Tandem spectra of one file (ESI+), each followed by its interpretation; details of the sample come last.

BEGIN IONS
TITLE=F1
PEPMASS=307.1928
95.0874 86 C7H11+
99.0449 87 C5H7O2+
105.0357 189 C7H5O+
123.0829 95 C8H11O+
157.1014 73 C12H13+
197.0139 79
215.0261 88
290.2172 124
291.1986 86
307.1931 999 C18H27O4+ (precursor)
END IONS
Best ion formula, uncertain: C18H27O4+. (p = 0.61). Retention time: 270 s.

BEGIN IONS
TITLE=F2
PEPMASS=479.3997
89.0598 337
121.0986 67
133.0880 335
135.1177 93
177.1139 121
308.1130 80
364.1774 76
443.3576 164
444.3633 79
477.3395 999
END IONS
Best ion formula, uncertain: C26H55O7+. This ion alone may not settle the call. Retention time: 485 s.

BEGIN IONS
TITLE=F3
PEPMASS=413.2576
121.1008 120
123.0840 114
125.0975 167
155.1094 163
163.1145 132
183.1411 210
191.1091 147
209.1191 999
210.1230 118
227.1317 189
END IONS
Unknown. Retention time: 314 s.

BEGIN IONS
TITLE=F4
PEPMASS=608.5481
87.0447 186 C4H7O2+
89.0609 724
99.0803 203 C6H11O+
117.0892 186
133.0858 999
177.1129 260
203.0956 295
232.1173 259
283.1765 471 C12H27O7+
591.5207 197 C34H71O7+ (NH3 lost)
END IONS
Best ion formula, uncertain: C34H74NO7+. (p = 0.56). Retention time: 634 s.
Ranked candidates for C34H70O7 [M+NH4]+: CCCCCCCCCCCCCCCCCCCCCCOCCOCCOCCOCCOCCOCCO (in silico) 15%; not listed 85%

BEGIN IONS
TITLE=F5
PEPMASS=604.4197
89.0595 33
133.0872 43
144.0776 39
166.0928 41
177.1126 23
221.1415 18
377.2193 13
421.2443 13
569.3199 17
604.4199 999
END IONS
Low-mass fragments fit 89.0595 C4H9O2+. Retention time: 618 s.

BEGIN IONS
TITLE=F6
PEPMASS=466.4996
85.1014 22 C6H13+
180.9909 66
214.2164 35 C13H28NO+
242.2501 55 C15H32NO+
466.5005 999 C31H64NO+ (precursor)
END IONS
Best ion formula, uncertain: C31H64NO+. This scan alone may not settle the call. (p = 0.77). Retention time: 718 s.

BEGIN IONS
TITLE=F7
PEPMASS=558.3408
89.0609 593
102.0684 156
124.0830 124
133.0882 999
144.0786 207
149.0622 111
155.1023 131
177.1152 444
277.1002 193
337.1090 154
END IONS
Low-mass fragments fit 89.0609 C4H9O2+. Retention time: 239 s.

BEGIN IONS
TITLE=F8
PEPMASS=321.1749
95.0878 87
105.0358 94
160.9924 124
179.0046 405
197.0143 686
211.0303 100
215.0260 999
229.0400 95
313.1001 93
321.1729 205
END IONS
Low-mass fragments fit 95.0878 C7H11+. Retention time: 270 s.

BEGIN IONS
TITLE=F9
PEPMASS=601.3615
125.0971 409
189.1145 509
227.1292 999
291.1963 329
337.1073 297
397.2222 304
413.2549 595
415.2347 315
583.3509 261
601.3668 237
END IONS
Candidate ion formulas, none certain: C30H50N4NaO7+ (score 0.08, explains 96%). Precursor loses H2O to 583.3509. Retention time: 375 s.

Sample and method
Source: Homo sapiens
MS platform: maXis
Preparation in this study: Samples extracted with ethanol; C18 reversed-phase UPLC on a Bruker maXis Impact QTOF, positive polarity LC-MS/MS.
Clinical group: healthy late preterm infant
Method: C18 RP-UPLC maXis Impact positive mode
Material: oral cavity swab
